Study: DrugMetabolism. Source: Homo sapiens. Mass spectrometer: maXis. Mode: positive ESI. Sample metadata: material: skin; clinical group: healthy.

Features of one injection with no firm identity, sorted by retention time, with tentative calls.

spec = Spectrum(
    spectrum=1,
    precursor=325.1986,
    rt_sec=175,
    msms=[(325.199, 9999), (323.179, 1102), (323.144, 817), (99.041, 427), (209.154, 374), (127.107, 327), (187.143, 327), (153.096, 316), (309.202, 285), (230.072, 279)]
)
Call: Ion formula probably C16H30NaO5+. This scan alone may not settle the call.

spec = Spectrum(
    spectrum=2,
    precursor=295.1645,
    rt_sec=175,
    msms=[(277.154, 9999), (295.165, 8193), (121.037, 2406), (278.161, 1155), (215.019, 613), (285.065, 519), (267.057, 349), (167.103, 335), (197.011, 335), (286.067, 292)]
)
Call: Tentative formulas, best first: C15H23N2O4+ (52% of fragment height). If right, neutral C15H22N2O4, [M+H]+. Losses from the precursor: H2O to 277.154.

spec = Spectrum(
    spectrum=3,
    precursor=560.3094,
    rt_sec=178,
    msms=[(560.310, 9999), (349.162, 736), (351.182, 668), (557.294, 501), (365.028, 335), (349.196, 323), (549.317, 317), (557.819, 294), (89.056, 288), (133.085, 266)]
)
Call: Ion formula probably C27H46NO11+. This scan alone may not settle the call.

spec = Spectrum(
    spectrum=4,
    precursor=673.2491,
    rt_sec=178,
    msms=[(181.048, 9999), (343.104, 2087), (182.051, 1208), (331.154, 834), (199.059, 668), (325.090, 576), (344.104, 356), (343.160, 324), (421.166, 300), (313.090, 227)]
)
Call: Likely formula C34H40O14 ([M+H]+, ion C34H41O14+). Likely class: Tannins. Confidence 0.88.

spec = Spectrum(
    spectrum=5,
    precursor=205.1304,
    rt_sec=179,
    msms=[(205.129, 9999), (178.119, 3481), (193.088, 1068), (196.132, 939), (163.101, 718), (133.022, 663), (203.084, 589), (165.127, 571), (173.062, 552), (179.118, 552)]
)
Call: Ion formula C10H18N2NaO+; adduct and structure open. This scan alone may not settle the call.

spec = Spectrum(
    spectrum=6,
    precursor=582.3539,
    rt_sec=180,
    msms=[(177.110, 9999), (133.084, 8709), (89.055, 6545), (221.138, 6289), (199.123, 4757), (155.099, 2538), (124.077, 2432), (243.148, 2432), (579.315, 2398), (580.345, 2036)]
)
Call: Low-mass fragments fit 124.077 C7H10NO+.

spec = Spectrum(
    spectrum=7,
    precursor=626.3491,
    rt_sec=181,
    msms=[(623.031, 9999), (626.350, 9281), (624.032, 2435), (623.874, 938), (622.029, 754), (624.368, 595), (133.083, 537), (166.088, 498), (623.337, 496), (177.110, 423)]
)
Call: Ion formula probably C32H52NO11+. This scan alone may not settle the call. Some main peaks are unassigned, so the spectrum may be mixed.

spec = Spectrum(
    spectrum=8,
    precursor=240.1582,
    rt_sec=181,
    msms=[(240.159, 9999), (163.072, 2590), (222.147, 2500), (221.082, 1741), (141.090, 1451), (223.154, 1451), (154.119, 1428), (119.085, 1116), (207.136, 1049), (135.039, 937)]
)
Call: Ion formula probably C13H22NO3+.

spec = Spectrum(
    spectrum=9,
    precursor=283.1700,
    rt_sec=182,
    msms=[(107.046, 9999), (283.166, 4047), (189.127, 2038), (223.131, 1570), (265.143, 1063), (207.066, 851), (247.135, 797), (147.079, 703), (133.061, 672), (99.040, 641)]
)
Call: Ion formula probably C19H23O2+. This scan alone may not settle the call. Some main peaks are unassigned, so the spectrum may be mixed.

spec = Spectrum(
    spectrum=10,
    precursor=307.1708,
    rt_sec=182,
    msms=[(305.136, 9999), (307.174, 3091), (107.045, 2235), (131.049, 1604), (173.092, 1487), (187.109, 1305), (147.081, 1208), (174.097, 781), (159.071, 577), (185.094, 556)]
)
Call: Ion formula C21H23O2+; adduct and structure open. This scan alone may not settle the call. Some main peaks are unassigned, so the spectrum may be mixed.

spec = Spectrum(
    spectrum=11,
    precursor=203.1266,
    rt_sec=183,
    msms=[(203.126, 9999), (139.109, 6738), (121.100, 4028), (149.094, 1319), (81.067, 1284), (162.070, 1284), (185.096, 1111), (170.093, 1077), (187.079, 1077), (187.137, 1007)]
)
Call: Main product ions: 149.094 C10H13O+, 121.100 C9H13+. Likely formula C10H18O4 ([M+H]+, ion C10H19O4+).

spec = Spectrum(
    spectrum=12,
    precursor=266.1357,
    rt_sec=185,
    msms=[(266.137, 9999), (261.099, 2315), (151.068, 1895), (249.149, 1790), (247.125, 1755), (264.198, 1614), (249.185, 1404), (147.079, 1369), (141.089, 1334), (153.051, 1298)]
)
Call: Ion formula probably C12H21NNaO4+. This ion alone may not settle the call.

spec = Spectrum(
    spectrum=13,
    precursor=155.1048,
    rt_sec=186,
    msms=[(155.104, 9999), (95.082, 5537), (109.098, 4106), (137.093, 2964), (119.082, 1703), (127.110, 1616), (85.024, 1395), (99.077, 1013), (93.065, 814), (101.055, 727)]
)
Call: Ion formula probably C9H15O2+. This scan alone may not settle the call.

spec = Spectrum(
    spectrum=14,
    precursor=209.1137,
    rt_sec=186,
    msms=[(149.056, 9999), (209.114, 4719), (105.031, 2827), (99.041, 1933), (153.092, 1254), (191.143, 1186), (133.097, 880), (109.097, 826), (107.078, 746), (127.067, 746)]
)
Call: Ion formula probably C10H18NaO3+. This scan alone may not settle the call. Confidence 0.74.

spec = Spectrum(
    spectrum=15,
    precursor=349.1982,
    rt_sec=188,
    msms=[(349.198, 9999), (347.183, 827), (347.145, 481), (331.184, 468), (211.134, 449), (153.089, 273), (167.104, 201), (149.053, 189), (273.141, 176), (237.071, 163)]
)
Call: Ion formula probably C20H29O5+. This scan alone may not settle the call.

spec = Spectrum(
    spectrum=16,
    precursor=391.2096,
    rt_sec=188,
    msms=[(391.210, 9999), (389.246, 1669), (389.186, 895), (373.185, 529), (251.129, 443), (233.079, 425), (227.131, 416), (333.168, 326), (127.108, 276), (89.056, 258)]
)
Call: Ion formula probably C20H32NaO6+. This scan alone may not settle the call.

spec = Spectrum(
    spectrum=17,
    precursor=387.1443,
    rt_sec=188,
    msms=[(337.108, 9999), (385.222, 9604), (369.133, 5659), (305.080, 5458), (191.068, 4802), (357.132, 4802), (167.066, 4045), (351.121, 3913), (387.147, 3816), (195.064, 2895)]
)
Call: Likely formula C21H22O7 ([M+H]+, ion C21H23O7+). Confidence 0.75.
Structure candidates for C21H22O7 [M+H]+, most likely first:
COc1cc(C2Oc3c(OC)cc(C=CC=O)cc3C2CO)cc(OC)c1O 0.22
none of these 0.78

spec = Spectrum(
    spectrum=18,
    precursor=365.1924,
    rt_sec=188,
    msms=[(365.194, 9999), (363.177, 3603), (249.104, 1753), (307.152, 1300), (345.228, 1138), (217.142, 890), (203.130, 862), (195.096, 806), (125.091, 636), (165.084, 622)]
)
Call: Ion formula probably C20H29O6+. This scan alone may not settle the call.

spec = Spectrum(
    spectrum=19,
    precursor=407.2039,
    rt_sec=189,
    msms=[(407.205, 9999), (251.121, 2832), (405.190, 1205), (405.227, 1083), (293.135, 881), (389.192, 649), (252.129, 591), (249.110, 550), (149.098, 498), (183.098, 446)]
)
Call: Ion formula probably C22H31O7+. This scan alone may not settle the call.

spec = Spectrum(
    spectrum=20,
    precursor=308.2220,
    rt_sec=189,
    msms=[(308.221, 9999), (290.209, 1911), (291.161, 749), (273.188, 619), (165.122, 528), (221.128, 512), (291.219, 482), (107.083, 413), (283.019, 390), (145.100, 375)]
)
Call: Ion formula probably C18H30NO3+.

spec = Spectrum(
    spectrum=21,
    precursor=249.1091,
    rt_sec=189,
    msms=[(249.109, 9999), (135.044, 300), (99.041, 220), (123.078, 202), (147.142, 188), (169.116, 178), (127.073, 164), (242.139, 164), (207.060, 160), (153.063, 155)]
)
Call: Ion formula probably C12H18NaO4+.

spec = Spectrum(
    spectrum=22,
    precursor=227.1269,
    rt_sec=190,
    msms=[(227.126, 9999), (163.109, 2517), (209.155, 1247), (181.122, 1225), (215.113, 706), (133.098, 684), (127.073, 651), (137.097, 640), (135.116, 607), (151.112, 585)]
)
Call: Ion formula probably C12H19O4+.

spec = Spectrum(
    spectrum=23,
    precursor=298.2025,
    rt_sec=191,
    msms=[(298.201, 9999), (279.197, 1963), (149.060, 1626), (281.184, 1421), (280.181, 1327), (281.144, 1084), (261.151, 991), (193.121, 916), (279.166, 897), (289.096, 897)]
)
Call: Ion formula probably C16H28NO4+. This scan alone may not settle the call.

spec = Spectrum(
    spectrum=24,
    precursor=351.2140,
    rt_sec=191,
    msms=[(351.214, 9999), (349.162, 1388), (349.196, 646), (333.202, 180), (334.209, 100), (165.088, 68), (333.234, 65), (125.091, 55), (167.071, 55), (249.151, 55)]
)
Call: Ion formula probably C18H32NaO5+. This scan alone may not settle the call.

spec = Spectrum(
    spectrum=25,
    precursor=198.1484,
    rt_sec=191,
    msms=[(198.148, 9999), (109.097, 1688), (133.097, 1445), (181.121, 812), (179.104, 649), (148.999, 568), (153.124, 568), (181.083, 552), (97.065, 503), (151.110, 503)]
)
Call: Fragment formulas: 181.121 C11H17O2+, 151.110 C10H15O+, 97.065 C6H9O+. Ion formula probably C11H20NO2+.

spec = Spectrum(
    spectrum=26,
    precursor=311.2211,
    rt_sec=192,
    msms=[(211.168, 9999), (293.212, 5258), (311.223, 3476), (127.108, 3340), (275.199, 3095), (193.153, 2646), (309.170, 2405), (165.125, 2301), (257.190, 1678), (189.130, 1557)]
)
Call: Fragment formulas: 293.212 C18H29O3+, 275.199 C18H27O2+, 257.190 C18H25O+, 211.168 C13H23O2+. Ion formula probably C18H31O4+. Confidence 0.81.

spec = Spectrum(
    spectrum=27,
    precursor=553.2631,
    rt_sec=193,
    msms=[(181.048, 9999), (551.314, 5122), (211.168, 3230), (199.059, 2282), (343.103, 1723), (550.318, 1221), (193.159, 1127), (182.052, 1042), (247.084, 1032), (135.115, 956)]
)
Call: Ion formula probably C28H41O11+. Confidence 0.57.
Structure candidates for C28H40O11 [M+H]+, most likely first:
CC(C=CC1(O)C(C)CC(O)CC1(C)C)OC1OC(COC(=O)C=Cc2ccc(O)c(O)c2)C(O)C(O)C1O 0.15
none of these 0.85

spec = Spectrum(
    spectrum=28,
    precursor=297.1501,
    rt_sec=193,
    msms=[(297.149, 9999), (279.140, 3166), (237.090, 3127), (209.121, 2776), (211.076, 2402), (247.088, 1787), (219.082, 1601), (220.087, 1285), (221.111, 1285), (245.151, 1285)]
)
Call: Ion formula probably C19H21O3+. This scan alone may not settle the call.

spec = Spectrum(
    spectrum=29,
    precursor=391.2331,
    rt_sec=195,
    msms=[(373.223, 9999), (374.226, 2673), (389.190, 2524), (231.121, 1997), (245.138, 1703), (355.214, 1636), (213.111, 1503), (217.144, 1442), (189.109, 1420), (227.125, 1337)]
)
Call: Ion formula probably C19H35O8+.

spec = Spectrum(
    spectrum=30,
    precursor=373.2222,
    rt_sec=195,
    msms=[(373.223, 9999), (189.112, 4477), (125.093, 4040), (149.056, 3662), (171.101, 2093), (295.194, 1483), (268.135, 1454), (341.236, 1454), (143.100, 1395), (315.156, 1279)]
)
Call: Ion formula C19H33O7+; adduct and structure open. This ion alone may not settle the call.

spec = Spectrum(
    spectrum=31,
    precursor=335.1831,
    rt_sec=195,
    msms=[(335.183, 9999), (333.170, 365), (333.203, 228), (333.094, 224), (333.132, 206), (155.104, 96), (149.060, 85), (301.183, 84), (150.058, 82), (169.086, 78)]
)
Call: Ion formula probably C17H28NaO5+. This ion alone may not settle the call.

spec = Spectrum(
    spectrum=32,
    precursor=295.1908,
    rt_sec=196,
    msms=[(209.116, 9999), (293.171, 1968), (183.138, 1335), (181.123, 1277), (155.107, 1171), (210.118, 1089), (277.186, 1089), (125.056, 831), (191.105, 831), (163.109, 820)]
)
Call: Fragments: 209.116 C12H17O3+, 183.138 C11H19O2+, 181.123 C11H17O2+. Ion formula probably C17H27O4+. Confidence 0.55.

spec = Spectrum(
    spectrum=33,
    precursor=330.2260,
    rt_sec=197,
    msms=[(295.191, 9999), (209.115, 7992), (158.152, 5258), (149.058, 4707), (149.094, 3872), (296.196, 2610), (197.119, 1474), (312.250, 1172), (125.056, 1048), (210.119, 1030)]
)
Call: Fragments: 295.191 C17H27O4+, 158.152 C9H20NO+, 149.058 C9H9O2+. Ion formula probably C17H32NO5+. Confidence 0.53.

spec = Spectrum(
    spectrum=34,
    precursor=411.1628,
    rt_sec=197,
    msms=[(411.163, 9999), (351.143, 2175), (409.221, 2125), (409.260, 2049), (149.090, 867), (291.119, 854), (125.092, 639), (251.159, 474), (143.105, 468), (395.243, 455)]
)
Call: Ion formula probably C18H28NaO9+. This scan alone may not settle the call.
